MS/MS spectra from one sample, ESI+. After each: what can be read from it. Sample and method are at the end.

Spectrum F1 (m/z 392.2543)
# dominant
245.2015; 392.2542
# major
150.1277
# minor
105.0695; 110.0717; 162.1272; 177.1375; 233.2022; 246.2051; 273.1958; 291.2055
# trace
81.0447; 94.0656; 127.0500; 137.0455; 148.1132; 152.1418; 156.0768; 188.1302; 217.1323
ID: Ion formula probably C21H34N3O4+. It comes off at 501 s.
Possible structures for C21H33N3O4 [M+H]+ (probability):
- CC(O)C(NC(=O)CN1CCCC2=CC3CC(CN4CCCCC34)C21)C(=O)O (in silico), p=12%
- other, p=88%
Peak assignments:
- m/z 392.2542 precursor
- m/z 291.2055 C17H27N2O2+
- m/z 273.1958 C17H25N2O+
- m/z 245.2015 C16H25N2+
- m/z 233.2022 C15H25N2+
- m/z 162.1272 C11H16N+
- m/z 156.0768 C6H10N3O2+
- m/z 150.1277 C10H16N+
- m/z 127.0500 C5H7N2O2+
- m/z 110.0717 C5H8N3+
- m/z 105.0695 C8H9+
- m/z 94.0656 C6H8N+

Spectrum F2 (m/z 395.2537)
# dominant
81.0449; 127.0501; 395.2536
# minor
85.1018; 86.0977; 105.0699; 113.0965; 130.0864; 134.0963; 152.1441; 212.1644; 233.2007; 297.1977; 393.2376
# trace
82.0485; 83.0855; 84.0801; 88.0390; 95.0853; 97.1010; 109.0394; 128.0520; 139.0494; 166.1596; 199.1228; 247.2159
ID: Ion formula probably C21H35N2O5+. This scan alone may not settle the call. It comes off at 525 s.
Peak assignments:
- m/z 395.2536 precursor
- m/z 297.1977 C19H25N2O+ (C2H10O4 lost)
- m/z 247.2159 C16H27N2+
- m/z 233.2007 C15H25N2+
- m/z 212.1644 C12H22NO2+
- m/z 199.1228 C13H15N2+
- m/z 166.1596 C11H20N+
- m/z 152.1441 C10H18N+
- m/z 139.0494 C6H7N2O2+
- m/z 134.0963 C9H12N+
- m/z 130.0864 C6H12NO2+
- m/z 127.0501 C5H7N2O2+
- m/z 113.0965 C7H13O+
- m/z 109.0394 C5H5N2O+
- m/z 105.0699 C8H9+
- m/z 97.1010 C7H13+
- m/z 95.0853 C7H11+
- m/z 88.0390 C3H6NO2+
- m/z 85.1018 C6H13+
- m/z 84.0801 C5H10N+
- m/z 81.0449 C4H5N2+

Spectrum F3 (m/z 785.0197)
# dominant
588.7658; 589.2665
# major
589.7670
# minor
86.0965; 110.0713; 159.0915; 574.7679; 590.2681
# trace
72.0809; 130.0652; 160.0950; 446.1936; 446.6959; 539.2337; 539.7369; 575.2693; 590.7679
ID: Fragments with one fitting formula: 159.0915 C10H11N2+, 86.0965 C5H12N+. Possible markers: 159.0915 (tryptophan immonium), 86.0965 (leucine or isoleucine immonium). It comes off at 439 s.

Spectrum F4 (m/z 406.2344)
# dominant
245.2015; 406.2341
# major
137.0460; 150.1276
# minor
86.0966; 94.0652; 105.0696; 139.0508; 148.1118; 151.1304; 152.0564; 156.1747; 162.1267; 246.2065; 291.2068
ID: Fragments with one fitting formula: 156.1747 C10H22N+, 150.1276 C10H16N+, 148.1118 C10H14N+, 105.0696 C8H9+, 94.0652 C6H8N+, 86.0966 C5H12N+. It comes off at 499 s.

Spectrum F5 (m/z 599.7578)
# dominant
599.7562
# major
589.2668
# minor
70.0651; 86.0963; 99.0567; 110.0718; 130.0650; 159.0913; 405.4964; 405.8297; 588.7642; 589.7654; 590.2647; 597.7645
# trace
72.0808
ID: Fragments with one fitting formula: 159.0913 C10H11N2+, 130.0650 C9H8N+, 86.0963 C5H12N+, 72.0808 C4H10N+, 70.0651 C4H8N+. Possible markers: 159.0913 (tryptophan immonium), 130.0650 (indole methylene), 86.0963 (leucine or isoleucine immonium). It comes off at 442 s.

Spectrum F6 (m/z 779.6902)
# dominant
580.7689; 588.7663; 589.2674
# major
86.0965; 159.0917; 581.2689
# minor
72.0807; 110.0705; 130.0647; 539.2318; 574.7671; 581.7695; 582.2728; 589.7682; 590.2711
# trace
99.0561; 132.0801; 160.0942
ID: Fragments with one fitting formula: 159.0917 C10H11N2+, 130.0647 C9H8N+, 110.0705 C5H8N3+, 86.0965 C5H12N+, 72.0807 C4H10N+. Possible markers: 159.0917 (tryptophan immonium), 86.0965 (leucine or isoleucine immonium). It comes off at 445 s.

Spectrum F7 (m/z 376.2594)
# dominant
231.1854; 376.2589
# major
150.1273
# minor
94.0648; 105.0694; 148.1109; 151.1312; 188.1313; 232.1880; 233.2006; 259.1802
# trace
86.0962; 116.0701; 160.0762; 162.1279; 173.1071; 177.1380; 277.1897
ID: Ion formula probably C21H34N3O3+. It comes off at 535 s.
Peak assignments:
- m/z 376.2589 precursor
- m/z 277.1897 C16H25N2O2+ (C5H9NO lost)
- m/z 259.1802 C16H23N2O+
- m/z 233.2006 C15H25N2+
- m/z 231.1854 C15H23N2+
- m/z 150.1273 C10H16N+
- m/z 105.0694 C8H9+
- m/z 94.0648 C6H8N+

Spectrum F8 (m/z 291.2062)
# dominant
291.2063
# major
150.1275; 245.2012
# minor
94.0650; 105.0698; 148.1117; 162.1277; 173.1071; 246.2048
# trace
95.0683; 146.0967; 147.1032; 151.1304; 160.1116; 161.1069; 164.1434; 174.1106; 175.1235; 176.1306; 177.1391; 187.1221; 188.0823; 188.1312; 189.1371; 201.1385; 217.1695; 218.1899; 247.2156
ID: C17H27N2O2+; most likely C17H26N2O2 as [M+H]+. No structure assigned. Class: Carboxylic acids and derivatives. It comes off at 532 s.
Peak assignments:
- m/z 291.2063 precursor
- m/z 245.2012 C16H25N2+ (CH2O2 lost)
- m/z 188.1312 C12H16N2+•
- m/z 177.1391 C11H17N2+
- m/z 176.1306 C11H16N2+•
- m/z 175.1235 C11H15N2+
- m/z 173.1071 C11H13N2+
- m/z 164.1434 C11H18N+
- m/z 162.1277 C11H16N+
- m/z 161.1069 C10H13N2+
- m/z 160.1116 C11H14N+
- m/z 150.1275 C10H16N+
- m/z 148.1117 C10H14N+
- m/z 105.0698 C8H9+
- m/z 94.0650 C6H8N+

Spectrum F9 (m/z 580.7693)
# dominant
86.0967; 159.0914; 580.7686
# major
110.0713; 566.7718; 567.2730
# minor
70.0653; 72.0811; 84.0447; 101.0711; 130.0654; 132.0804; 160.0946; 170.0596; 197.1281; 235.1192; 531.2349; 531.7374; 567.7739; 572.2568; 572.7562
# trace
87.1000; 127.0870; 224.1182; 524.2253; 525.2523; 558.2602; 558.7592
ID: Fragments with one fitting formula: 159.0914 C10H11N2+, 132.0804 C9H10N+, 130.0654 C9H8N+, 127.0870 C6H11N2O+, 101.0711 C4H9N2O+, 86.0967 C5H12N+, 84.0447 C4H6NO+, 72.0811 C4H10N+, 70.0653 C4H8N+. Possible markers: 159.0914 (tryptophan immonium), 130.0654 (indole methylene), 86.0967 (leucine or isoleucine immonium). It comes off at 450 s.

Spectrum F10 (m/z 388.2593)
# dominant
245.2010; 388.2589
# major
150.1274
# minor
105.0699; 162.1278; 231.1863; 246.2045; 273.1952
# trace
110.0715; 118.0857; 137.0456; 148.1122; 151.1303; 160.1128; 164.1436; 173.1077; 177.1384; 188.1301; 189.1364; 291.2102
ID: Fragments with one fitting formula: 162.1278 C11H16N+, 150.1274 C10H16N+, 105.0699 C8H9+. Ranked ion formulas (unconfirmed): C22H34N3O3+, score 0.42. It comes off at 551 s.

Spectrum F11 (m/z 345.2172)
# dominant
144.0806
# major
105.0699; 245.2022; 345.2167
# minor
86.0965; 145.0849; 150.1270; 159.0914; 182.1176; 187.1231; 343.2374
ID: C20H29N2O3+; most likely C20H28N2O3 as [M+H]+. No structure assigned. It comes off at 503 s.
Peak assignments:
- m/z 345.2167 precursor
- m/z 245.2022 C16H25N2+
- m/z 187.1231 C12H15N2+
- m/z 182.1176 C10H16NO2+
- m/z 159.0914 C10H11N2+
- m/z 150.1270 C10H16N+
- m/z 144.0806 C10H10N+
- m/z 105.0699 C8H9+
- m/z 86.0965 C5H12N+

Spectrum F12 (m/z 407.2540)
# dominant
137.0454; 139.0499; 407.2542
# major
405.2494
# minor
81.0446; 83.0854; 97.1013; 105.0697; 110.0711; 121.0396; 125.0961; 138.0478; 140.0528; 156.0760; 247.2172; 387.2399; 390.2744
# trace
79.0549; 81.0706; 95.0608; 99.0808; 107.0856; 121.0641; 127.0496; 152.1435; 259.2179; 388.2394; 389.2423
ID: C22H35N2O5+; most likely C22H34N2O5 as [M+H]+. No structure assigned. This scan alone may not settle the call. It comes off at 546 s.
Peak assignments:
- m/z 247.2172 C16H27N2+
- m/z 139.0499 C6H7N2O2+
- m/z 137.0454 C4H9O5+
- m/z 127.0496 C5H7N2O2+
- m/z 125.0961 C8H13O+
- m/z 121.0396 C6H5N2O+
- m/z 107.0856 C8H11+
- m/z 105.0697 C8H9+
- m/z 97.1013 C7H13+
- m/z 95.0608 C5H7N2+
- m/z 83.0854 C6H11+
- m/z 81.0446 C4H5N2+

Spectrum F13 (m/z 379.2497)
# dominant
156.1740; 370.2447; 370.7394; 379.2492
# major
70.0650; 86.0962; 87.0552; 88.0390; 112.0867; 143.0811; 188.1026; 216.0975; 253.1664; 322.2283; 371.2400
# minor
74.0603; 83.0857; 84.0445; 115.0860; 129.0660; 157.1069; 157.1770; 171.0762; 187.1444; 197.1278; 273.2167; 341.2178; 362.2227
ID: Precursor loses NH3 to 362.2227. Fragments with one fitting formula: 171.0762 C7H11N2O3+, 156.1740 C10H22N+, 143.0811 C6H11N2O2+, 129.0660 C5H9N2O2+, 115.0860 C5H11N2O+, 112.0867 C5H10N3+, 88.0390 C3H6NO2+, 87.0552 C3H7N2O+, 86.0962 C5H12N+, 84.0445 C4H6NO+, 83.0857 C6H11+, 74.0603 C3H8NO+, 70.0650 C4H8N+. Possible markers: 86.0962 (leucine or isoleucine immonium), 84.0445 (glutamate or glutamine fragment), 70.0650 (proline immonium). It comes off at 494 s.

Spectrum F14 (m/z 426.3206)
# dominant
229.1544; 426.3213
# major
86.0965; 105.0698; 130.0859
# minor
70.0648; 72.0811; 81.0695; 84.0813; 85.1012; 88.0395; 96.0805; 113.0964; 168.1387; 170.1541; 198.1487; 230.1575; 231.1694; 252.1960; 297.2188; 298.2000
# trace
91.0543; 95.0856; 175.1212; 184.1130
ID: Ion formula probably C24H44NO5+. This spectrum alone may not be enough to confirm it. It comes off at 572 s.
Peak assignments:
- m/z 426.3213 precursor
- m/z 298.2000 C16H28NO4+
- m/z 252.1960 C15H26NO2+
- m/z 198.1487 C11H20NO2+
- m/z 184.1130 C13H14N+
- m/z 170.1541 C10H20NO+
- m/z 168.1387 C10H18NO+
- m/z 113.0964 C7H13O+
- m/z 105.0698 C8H9+
- m/z 95.0856 C7H11+
- m/z 91.0543 C7H7+
- m/z 85.1012 C6H13+
- m/z 81.0695 C6H9+

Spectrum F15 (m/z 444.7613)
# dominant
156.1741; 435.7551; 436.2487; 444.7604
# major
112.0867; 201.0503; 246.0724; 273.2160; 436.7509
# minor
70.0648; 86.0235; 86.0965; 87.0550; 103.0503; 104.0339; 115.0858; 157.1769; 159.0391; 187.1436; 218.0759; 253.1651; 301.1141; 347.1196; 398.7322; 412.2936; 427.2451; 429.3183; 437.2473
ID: Fragments with one fitting formula: 156.1741 C10H22N+, 115.0858 C5H11N2O+, 112.0867 C5H10N3+, 104.0339 C3H6NO3+, 103.0503 C3H7N2O2+, 87.0550 C3H7N2O+, 86.0965 C5H12N+, 86.0235 C3H4NO2+, 70.0648 C4H8N+. Possible markers: 86.0965 (leucine or isoleucine immonium), 70.0648 (proline immonium). It comes off at 524 s.

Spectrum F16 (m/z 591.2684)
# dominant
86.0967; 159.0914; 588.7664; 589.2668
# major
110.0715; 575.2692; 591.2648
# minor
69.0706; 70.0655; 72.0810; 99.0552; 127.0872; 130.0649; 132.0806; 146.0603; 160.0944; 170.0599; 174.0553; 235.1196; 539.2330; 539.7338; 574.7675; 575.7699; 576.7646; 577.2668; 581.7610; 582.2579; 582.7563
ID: Fragments with one fitting formula: 159.0914 C10H11N2+, 132.0806 C9H10N+, 130.0649 C9H8N+, 127.0872 C6H11N2O+, 99.0552 C4H7N2O+, 86.0967 C5H12N+, 72.0810 C4H10N+, 70.0655 C4H8N+, 69.0706 C5H9+. Possible markers: 159.0914 (tryptophan immonium), 86.0967 (leucine or isoleucine immonium). It comes off at 427 s.

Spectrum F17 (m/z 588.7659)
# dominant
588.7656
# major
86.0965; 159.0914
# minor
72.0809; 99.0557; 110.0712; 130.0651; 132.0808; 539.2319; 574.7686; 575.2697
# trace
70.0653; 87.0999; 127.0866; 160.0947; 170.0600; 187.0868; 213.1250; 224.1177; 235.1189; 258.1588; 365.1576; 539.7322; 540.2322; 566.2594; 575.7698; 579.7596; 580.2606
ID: Fragments with one fitting formula: 159.0914 C10H11N2+, 132.0808 C9H10N+, 130.0651 C9H8N+, 127.0866 C6H11N2O+, 110.0712 C5H8N3+, 99.0557 C4H7N2O+, 86.0965 C5H12N+, 72.0809 C4H10N+, 70.0653 C4H8N+. Possible markers: 159.0914 (tryptophan immonium), 110.0712 (histidine immonium), 86.0965 (leucine or isoleucine immonium). It comes off at 438 s.

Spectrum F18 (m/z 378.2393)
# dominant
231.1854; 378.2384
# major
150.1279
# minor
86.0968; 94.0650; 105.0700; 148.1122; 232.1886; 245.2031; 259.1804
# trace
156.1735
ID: Fragments with one fitting formula: 150.1279 C10H16N+, 148.1122 C10H14N+, 105.0700 C8H9+, 94.0650 C6H8N+, 86.0968 C5H12N+. Ranked ion formulas (unconfirmed): C20H32N3O4+, score 0.17. It comes off at 469 s.

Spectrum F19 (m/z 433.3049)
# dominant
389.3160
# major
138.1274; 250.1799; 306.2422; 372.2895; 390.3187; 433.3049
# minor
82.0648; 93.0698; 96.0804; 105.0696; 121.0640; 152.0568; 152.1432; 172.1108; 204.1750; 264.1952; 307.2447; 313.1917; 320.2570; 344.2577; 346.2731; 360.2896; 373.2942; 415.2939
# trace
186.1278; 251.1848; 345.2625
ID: C25H41N2O4+; most likely C25H40N2O4 as [M+H]+. No structure assigned. It comes off at 555 s.
Peak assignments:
- m/z 433.3049 precursor
- m/z 415.2939 C25H39N2O3+ (H2O lost)
- m/z 389.3160 C24H41N2O2+ (CO2 lost)
- m/z 372.2895 C24H38NO2+ (CH3NO2 lost)
- m/z 360.2896 C23H38NO2+ (C2H3NO2 lost)
- m/z 346.2731 C22H36NO2+ (C3H5NO2 lost)
- m/z 344.2577 C22H34NO2+ (C3H7NO2 lost)
- m/z 320.2570 C20H34NO2+
- m/z 306.2422 C19H32NO2+
- m/z 264.1952 C16H26NO2+
- m/z 250.1799 C15H24NO2+
- m/z 204.1750 C14H22N+
- m/z 152.1432 C10H18N+
- m/z 138.1274 C9H16N+
- m/z 121.0640 C8H9O+
- m/z 105.0696 C8H9+
- m/z 96.0804 C6H10N+
- m/z 93.0698 C7H9+
- m/z 82.0648 C5H8N+

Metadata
Species: Pseudoalteromonas
MS platform: impact II
This injection: extract: dried (lyophilized) material; material: bacterial culture from coral isolate
Repository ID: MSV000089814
